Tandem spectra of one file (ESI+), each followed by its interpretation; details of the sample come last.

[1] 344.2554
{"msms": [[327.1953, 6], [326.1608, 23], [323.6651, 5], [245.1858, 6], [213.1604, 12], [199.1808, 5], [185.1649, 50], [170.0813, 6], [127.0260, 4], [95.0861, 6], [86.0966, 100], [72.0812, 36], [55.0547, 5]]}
[M+H]+ of C17H33N3O4; a weak lead is Val-Leu-Ile, CCC(C)C(NC(=O)C(CC(C)C)NC(=O)C(N)C(C)C)C(=O)O or something close to it. Likely class: Polypeptides. It comes off at 2.8 min.
Annotated peaks: 245.1858: C12H25N2O3+; 213.1604: C11H21N2O2+; 199.1808: C11H23N2O+; 185.1649: C10H21N2O+; 170.0813: C8H12NO3+; 95.0861: C7H11+; 86.0966: C5H12N+; 72.0812: C4H10N+; 55.0547: C4H7+
Candidates for C17H33N3O4 [M+H]+, with the chance of each: Val-Ile-Ile, CCC(C)C(NC(=O)C(NC(=O)C(N)C(C)C)C(C)CC)C(=O)O 0.06; Val-Ile-Leu, CCC(C)C(NC(=O)C(N)C(C)C)C(=O)NC(CC(C)C)C(=O)O 0.04; Val-Leu-Ile, CCC(C)C(NC(=O)C(CC(C)C)NC(=O)C(N)C(C)C)C(=O)O 0.03; not listed 0.87

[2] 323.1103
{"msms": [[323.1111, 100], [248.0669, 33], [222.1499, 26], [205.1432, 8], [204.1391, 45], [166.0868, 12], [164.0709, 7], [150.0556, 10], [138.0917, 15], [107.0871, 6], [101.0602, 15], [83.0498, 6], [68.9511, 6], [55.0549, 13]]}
Ion formula probably C14H20NaO7+. This ion alone may not settle the call. It comes off at 2.8 min.

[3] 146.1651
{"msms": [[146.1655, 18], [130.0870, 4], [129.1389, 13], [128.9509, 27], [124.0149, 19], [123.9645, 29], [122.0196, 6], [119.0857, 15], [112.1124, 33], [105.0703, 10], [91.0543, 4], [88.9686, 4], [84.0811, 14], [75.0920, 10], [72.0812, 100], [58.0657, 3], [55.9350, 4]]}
Likely spermidine, NCCCCNCCCN (C7H19N3, [M+H]+). It comes off at 2.7 min.

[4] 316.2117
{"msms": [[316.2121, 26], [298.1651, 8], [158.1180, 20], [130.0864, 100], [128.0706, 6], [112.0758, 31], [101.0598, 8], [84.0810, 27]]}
C16H30NO5+; most likely C16H29NO5 as [M+H]+. No structure assigned. It comes off at 2.8 min.
Annotated peaks: 316.2121: precursor; 158.1180: C8H16NO2+; 130.0864: C6H12NO2+; 128.0706: C6H10NO2+; 112.0758: C6H10NO+; 101.0598: C5H9O2+; 84.0810: C5H10N+

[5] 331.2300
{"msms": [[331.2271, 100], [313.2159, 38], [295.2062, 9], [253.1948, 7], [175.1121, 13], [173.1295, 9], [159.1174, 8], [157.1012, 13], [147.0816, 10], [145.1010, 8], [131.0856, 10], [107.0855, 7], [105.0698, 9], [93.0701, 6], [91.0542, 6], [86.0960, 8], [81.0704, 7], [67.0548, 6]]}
Fragments with one fitting formula: 131.0856 C10H11+, 107.0855 C8H11+, 105.0698 C8H9+, 93.0701 C7H9+, 91.0542 C7H7+, 86.0960 C5H12N+, 81.0704 C6H9+, 67.0548 C5H7+. It comes off at 2.8 min.

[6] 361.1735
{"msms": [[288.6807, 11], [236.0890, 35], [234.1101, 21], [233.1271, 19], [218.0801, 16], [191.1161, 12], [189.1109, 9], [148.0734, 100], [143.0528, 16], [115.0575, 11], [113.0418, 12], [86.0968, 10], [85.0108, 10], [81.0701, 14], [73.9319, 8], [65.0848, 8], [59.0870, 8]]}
Fragments with one fitting formula: 86.0968 C5H12N+, 81.0701 C6H9+. It comes off at 2.9 min.

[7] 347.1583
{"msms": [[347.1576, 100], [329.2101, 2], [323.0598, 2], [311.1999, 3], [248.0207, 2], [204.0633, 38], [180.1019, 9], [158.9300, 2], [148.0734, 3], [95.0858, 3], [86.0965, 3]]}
Fragments with one fitting formula: 95.0858 C7H11+, 86.0965 C5H12N+. It comes off at 2.8 min.

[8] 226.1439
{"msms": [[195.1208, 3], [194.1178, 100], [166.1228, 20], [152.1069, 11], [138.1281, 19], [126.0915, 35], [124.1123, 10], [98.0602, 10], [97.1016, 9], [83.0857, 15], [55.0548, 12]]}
C12H20NO3+; most likely C12H19NO3 as [M+H]+. No structure assigned. It comes off at 2.7 min.
Annotated peaks: 194.1178: C11H16NO2+; 166.1228: C10H16NO+; 152.1069: C9H14NO+; 138.1281: C9H16N+; 126.0915: C7H12NO+; 124.1123: C8H14N+; 98.0602: C5H8NO+; 97.1016: C7H13+; 83.0857: C6H11+; 55.0548: C4H7+

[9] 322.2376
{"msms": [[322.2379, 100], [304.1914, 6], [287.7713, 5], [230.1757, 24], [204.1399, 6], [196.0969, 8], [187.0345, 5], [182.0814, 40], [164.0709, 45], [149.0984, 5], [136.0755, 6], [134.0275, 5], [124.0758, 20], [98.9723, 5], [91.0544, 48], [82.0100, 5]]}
C19H32NO3+; most likely C19H32NO3 as [M]+. No structure assigned. It comes off at 2.8 min.
Annotated peaks: 322.2379: precursor; 230.1757: C12H24NO3+; 196.0969: C10H14NO3+; 182.0814: C9H12NO3+; 164.0709: C9H10NO2+; 136.0755: C8H10NO+; 124.0758: C7H10NO+; 91.0544: C7H7+
Candidates for C19H32NO3 [M]+, with the chance of each: C[N+](C)(CCCCCCCCC(O)C(=O)O)Cc1ccccc1 (in silico) 0.20; not listed 0.80

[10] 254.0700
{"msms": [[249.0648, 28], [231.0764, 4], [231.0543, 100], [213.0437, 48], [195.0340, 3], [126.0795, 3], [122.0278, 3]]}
Reads as metal adduct ion. It comes off at 2.7 min.

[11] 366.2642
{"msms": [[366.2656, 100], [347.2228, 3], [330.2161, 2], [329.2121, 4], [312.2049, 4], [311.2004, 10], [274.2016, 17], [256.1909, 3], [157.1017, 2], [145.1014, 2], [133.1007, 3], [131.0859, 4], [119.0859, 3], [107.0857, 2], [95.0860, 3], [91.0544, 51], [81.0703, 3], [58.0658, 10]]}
Ion formula probably C21H36NO4+. It comes off at 2.8 min.
Annotated peaks: 366.2656: precursor; 274.2016: C14H28NO4+; 256.1909: C14H26NO3+; 133.1007: C10H13+; 131.0859: C10H11+; 119.0859: C9H11+; 95.0860: C7H11+; 91.0544: C7H7+; 81.0703: C6H9+; 58.0658: C3H8N+

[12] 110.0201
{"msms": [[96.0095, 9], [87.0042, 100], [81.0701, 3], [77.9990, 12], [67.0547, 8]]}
Reads as magnesium adduct ion (MgC2H4N3O+). This scan alone may not settle the call. It comes off at 2.8 min.

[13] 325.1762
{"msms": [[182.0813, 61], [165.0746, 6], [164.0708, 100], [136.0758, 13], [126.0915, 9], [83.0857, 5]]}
Ion formula probably C16H25N2O5+. This spectrum alone may not be enough to confirm it. It comes off at 2.8 min.
Annotated peaks: 182.0813: C9H12NO3+; 164.0708: C9H10NO2+; 136.0758: C8H10NO+; 126.0915: C7H12NO+; 83.0857: C6H11+

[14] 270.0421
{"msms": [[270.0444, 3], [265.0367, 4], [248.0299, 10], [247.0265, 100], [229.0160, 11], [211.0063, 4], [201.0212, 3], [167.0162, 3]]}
Reads as metal adduct ion. It comes off at 2.7 min.

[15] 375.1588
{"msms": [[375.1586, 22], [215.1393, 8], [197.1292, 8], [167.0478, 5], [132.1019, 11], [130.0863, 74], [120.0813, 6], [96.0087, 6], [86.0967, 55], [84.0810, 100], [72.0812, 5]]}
Ion formula probably C16H27N2O6S+. This ion alone may not settle the call. It comes off at 2.7 min.
Annotated peaks: 375.1586: precursor; 215.1393: C10H19N2O3+; 197.1292: C10H17N2O2+; 167.0478: C4H11N2O3S+; 132.1019: C6H14NO2+; 130.0863: C6H12NO2+; 120.0813: C8H10N+; 96.0087: C4H2NO2+; 86.0967: C5H12N+; 84.0810: C5H10N+; 72.0812: C4H10N+

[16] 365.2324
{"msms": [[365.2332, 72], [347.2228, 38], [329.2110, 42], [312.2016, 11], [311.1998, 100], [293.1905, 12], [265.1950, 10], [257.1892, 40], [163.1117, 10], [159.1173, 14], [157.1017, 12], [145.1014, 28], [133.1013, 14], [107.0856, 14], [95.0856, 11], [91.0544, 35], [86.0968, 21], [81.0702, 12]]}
Mass differences fit H2O to 347.2228, 2 H2O to 329.2110. Fragments with one fitting formula: 159.1173 C12H15+, 157.1017 C12H13+, 145.1014 C11H13+, 133.1013 C10H13+, 107.0856 C8H11+, 95.0856 C7H11+, 91.0544 C7H7+, 86.0968 C5H12N+, 81.0702 C6H9+. It comes off at 2.8 min.

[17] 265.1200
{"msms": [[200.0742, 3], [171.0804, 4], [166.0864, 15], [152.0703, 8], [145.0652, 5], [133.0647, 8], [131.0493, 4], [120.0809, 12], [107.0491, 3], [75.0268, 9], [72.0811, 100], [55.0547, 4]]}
Fragments with one fitting formula: 120.0809 C8H10N+, 72.0811 C4H10N+. It comes off at 2.8 min.

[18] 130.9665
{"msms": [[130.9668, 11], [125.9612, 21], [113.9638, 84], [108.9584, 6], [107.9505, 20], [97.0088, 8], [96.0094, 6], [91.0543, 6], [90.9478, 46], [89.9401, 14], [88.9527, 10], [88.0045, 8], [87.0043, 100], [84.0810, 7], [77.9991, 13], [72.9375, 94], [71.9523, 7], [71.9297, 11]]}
Reads as inorganic or metal-containing ion. It comes off at 2.7 min.

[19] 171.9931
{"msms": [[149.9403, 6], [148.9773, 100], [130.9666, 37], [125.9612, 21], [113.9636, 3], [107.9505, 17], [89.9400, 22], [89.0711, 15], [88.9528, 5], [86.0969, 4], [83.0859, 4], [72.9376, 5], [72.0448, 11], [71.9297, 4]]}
Reads as inorganic or metal-containing ion. It comes off at 2.7 min.

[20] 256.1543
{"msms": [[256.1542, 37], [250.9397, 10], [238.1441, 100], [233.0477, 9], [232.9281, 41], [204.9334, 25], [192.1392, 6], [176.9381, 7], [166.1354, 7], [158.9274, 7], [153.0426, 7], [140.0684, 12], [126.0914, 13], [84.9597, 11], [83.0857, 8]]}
Ion formula probably C13H22NO4+. It comes off at 2.8 min.
Annotated peaks: 256.1542: precursor; 238.1441: C13H20NO3+; 192.1392: C12H18NO+; 126.0914: C7H12NO+; 83.0857: C6H11+

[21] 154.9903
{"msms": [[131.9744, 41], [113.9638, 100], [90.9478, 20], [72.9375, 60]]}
Reads as inorganic or metal-containing ion. It comes off at 2.7 min.

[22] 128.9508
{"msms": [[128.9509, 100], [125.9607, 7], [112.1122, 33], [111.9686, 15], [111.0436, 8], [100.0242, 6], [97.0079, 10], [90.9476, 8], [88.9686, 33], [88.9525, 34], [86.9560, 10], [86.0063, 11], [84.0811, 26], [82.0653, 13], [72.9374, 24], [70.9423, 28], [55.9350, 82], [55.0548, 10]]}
Reads as inorganic or metal-containing ion. It comes off at 2.8 min.

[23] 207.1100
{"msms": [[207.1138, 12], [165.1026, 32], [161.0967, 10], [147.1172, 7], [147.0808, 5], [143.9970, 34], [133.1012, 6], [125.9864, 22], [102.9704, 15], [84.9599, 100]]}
C11H15N2O2+; most likely C11H14N2O2 as [M+H]+. No structure assigned. Much of the strong signal is not assigned to this ion. It comes off at 2.9 min.

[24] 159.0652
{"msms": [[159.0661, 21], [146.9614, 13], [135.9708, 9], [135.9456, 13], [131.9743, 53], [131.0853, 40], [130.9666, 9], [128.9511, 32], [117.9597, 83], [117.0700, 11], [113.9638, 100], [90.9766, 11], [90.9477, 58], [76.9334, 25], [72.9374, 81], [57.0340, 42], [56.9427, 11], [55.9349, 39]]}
Ion formula probably C7H11O4+. This scan alone may not settle the call. Much of the strong signal is not assigned to this ion. It comes off at 2.8 min.

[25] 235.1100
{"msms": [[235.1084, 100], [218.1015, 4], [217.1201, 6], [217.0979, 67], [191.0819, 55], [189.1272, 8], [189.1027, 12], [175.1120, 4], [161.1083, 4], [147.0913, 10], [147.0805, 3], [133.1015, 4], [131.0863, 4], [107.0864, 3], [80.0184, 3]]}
C12H15N2O3+; most likely C12H14N2O3 as [M+H]+. No structure assigned. It comes off at 2.9 min.
Annotated peaks: 235.1084: precursor; 217.0979: C12H13N2O2+; 191.0819: C10H11N2O2+; 189.1027: C11H13N2O+; 161.1083: C10H13N2+; 147.0913: C9H11N2+; 147.0805: C10H11O+; 133.1015: C10H13+; 131.0863: C10H11+; 107.0864: C8H11+

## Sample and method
Source: Rattus norvegicus
MS platform: Q Exactive
Preparation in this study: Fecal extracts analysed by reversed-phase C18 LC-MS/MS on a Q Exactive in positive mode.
Run details: setting: normal light-dark cycle; treatment: prebiotic diet; material: feces
Title: ONR Primary - Rat - fecal
Repository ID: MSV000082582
